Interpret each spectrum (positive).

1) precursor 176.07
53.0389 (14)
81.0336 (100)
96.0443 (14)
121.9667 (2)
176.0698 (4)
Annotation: Fragments with one fitting formula: 96.0443 C5H6NO+, 81.0336 C5H5O+, 53.0389 C4H5+. Elutes at 371 s.

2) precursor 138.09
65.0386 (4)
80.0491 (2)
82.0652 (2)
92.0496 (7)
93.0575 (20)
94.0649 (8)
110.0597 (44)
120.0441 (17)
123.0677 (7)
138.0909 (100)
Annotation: Fragments with one fitting formula: 110.0597 C6H8NO+, 94.0649 C6H8N+, 92.0496 C6H6N+, 82.0652 C5H8N+, 65.0386 C5H5+. Elutes at 444 s.

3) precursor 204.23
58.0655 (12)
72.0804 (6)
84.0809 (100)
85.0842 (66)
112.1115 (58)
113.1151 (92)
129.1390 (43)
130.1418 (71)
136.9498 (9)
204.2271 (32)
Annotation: No annotation. Elutes at 829 s.

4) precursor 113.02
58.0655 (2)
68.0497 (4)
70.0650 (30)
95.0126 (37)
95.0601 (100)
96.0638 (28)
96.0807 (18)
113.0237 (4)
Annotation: No confident match or formula. Elutes at 443 s.

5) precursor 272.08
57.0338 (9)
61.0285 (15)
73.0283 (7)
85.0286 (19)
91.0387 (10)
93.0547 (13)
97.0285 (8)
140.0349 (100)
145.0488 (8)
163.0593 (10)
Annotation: Fragments with one fitting formula: 97.0285 C5H5O2+, 93.0547 C3H9O3+, 91.0387 C3H7O3+, 85.0286 C4H5O2+, 73.0283 C3H5O2+, 61.0285 C2H5O2+, 57.0338 C3H5O+. Elutes at 692 s.

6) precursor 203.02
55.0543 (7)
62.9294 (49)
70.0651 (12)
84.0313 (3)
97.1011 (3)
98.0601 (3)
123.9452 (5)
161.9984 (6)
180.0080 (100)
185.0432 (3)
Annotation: Fragments with one fitting formula: 70.0651 C4H8N+, 55.0543 C4H7+. Elutes at 433 s.

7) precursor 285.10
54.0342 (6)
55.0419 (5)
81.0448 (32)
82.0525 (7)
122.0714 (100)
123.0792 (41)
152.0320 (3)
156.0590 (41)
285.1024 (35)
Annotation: Fragments with one fitting formula: 122.0714 C6H8N3+, 81.0448 C4H5N2+, 54.0342 C3H4N+. Elutes at 429 s.

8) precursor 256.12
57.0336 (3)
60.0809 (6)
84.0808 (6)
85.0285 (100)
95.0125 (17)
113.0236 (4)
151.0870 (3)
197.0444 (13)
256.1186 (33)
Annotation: Fragments with one fitting formula: 85.0285 C4H5O2+, 84.0808 C5H10N+, 60.0809 C3H10N+. Possible markers: 85.0285 (the acylcarnitine marker). Elutes at 495 s.

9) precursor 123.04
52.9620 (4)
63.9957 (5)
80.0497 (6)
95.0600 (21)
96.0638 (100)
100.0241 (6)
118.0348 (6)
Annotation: Unassigned. Elutes at 647 s.

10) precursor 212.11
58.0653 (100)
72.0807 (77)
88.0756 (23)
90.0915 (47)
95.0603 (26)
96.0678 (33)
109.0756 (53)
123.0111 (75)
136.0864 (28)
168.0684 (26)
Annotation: Fragments with one fitting formula: 88.0756 C4H10NO+, 72.0807 C4H10N+, 58.0653 C3H8N+. Elutes at 497 s.

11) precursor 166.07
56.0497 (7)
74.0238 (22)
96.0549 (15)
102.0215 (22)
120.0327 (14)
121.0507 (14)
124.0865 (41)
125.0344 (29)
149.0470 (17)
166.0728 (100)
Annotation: Fragments with one fitting formula: 74.0238 C2H4NO2+, 56.0497 C3H6N+. Elutes at 677 s.

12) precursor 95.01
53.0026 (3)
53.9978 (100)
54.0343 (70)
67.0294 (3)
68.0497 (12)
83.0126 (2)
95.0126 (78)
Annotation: No annotation. Elutes at 435 s.

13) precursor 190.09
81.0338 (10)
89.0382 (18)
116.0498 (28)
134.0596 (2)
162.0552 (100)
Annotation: No annotation. Elutes at 424 s.

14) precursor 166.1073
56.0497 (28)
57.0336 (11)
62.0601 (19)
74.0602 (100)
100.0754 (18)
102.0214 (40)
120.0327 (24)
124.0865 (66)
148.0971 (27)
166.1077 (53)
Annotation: Fragments with one fitting formula: 148.0971 C6H14NO3+, 100.0754 C5H10NO+, 74.0602 C3H8NO+, 62.0601 C2H8NO+. Elutes at 694 s.

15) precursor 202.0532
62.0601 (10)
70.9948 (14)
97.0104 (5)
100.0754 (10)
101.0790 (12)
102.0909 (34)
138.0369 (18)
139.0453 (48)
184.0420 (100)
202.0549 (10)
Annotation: Fragments with one fitting formula: 100.0754 C5H10NO+, 62.0601 C2H8NO+. Elutes at 459 s.

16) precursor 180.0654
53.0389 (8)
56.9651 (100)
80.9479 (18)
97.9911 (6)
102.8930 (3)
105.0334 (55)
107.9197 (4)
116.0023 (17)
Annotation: Fragments with one fitting formula: 53.0389 C4H5+. Elutes at 754 s.

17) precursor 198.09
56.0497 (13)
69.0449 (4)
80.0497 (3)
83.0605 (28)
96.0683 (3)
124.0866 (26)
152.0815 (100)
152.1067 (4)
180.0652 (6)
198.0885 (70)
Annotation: Fragments with one fitting formula: 56.0497 C3H6N+. Elutes at 441 s.

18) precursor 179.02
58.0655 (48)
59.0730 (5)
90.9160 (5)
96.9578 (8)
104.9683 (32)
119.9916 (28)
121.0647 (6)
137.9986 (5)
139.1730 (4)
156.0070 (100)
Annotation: Fragments with one fitting formula: 58.0655 C3H8N+. Elutes at 583 s.

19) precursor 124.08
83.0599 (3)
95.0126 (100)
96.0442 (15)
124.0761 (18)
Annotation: Not annotated. Elutes at 447 s.

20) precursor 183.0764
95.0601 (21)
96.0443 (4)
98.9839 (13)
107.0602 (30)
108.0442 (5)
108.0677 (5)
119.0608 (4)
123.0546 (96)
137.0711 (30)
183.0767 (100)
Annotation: Fragments with one fitting formula: 137.0711 C7H9N2O+, 108.0442 C6H6NO+, 107.0602 C6H7N2+, 95.0601 C5H7N2+. Elutes at 431 s.

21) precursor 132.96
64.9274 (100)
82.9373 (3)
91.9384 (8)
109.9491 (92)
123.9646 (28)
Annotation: Likely inorganic or metal-containing ion. Elutes at 462 s.

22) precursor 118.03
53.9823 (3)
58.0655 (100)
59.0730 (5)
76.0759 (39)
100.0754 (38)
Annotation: Unassigned. Elutes at 355 s.

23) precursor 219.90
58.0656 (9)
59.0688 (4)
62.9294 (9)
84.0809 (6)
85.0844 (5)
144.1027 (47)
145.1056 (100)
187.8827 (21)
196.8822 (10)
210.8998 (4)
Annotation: Unknown. Elutes at 571 s.

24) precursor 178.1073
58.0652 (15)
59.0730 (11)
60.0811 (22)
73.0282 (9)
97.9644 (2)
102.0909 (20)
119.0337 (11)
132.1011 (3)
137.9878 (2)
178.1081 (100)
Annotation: Fragments with one fitting formula: 119.0337 C4H7O4+, 73.0282 C3H5O2+, 60.0811 C3H10N+, 58.0652 C3H8N+. Elutes at 692 s.

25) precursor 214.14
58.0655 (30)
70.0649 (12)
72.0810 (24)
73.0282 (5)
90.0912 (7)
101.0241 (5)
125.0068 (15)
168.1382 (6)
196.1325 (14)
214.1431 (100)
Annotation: Fragments with one fitting formula: 90.0912 C4H12NO+, 72.0810 C4H10N+, 58.0655 C3H8N+. Elutes at 593 s.

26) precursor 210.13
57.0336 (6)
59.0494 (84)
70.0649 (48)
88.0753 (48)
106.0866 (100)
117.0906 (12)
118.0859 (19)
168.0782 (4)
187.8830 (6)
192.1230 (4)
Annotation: Fragments with one fitting formula: 70.0649 C4H8N+. Possible markers: 70.0649 (proline immonium). Elutes at 549 s.

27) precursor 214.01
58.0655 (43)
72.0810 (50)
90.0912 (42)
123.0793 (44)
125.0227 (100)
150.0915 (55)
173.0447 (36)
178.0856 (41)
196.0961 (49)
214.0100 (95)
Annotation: Fragments with one fitting formula: 58.0655 C3H8N+. Elutes at 445 s.

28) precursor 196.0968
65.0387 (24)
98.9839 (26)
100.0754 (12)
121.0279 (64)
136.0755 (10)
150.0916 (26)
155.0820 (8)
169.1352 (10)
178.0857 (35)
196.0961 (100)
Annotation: Fragments with one fitting formula: 155.0820 C7H11N2O2+, 150.0916 C9H12NO+, 136.0755 C8H10NO+, 100.0754 C5H10NO+, 65.0387 C5H5+. Possible markers: 136.0755 (tyrosine immonium). Elutes at 367 s.

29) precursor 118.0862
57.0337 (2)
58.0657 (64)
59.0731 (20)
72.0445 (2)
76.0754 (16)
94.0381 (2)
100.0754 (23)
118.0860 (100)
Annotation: Fragments with one fitting formula: 100.0754 C5H10NO+, 76.0754 C3H10NO+. Elutes at 403 s.

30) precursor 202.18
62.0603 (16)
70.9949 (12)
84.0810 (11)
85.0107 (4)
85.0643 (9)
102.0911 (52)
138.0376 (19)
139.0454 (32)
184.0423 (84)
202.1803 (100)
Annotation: Fragments with one fitting formula: 102.0911 C5H12NO+, 84.0810 C5H10N+, 62.0603 C2H8NO+. Elutes at 437 s.

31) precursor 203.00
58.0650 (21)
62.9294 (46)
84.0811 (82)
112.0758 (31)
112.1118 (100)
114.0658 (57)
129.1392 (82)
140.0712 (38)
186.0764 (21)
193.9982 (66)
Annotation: Unknown. Elutes at 542 s.

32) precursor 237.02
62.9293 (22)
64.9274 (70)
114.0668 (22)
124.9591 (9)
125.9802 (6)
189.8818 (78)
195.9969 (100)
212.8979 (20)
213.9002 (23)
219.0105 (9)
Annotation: Likely inorganic or metal-containing ion. Elutes at 727 s.

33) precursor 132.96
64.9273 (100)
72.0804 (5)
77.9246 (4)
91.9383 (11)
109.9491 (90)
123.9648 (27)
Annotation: Likely inorganic or metal-containing ion. Elutes at 671 s.

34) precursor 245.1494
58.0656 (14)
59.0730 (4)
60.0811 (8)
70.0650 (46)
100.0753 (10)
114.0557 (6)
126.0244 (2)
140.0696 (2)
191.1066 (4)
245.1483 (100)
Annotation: Fragments with one fitting formula: 100.0753 C5H10NO+, 70.0650 C4H8N+, 60.0811 C3H10N+, 58.0656 C3H8N+. Possible markers: 70.0650 (proline immonium). Elutes at 557 s.

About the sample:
Organism: Homo sapiens
Acquired on: Q Exactive
Smoking: NonSmoker
Material: urine
Method: pHILIC, Q Exactive, positive mode MS/MS
Clinical group: resistant hypertension patients
Extract: chloroform/methanol/water (1:3:1)
Data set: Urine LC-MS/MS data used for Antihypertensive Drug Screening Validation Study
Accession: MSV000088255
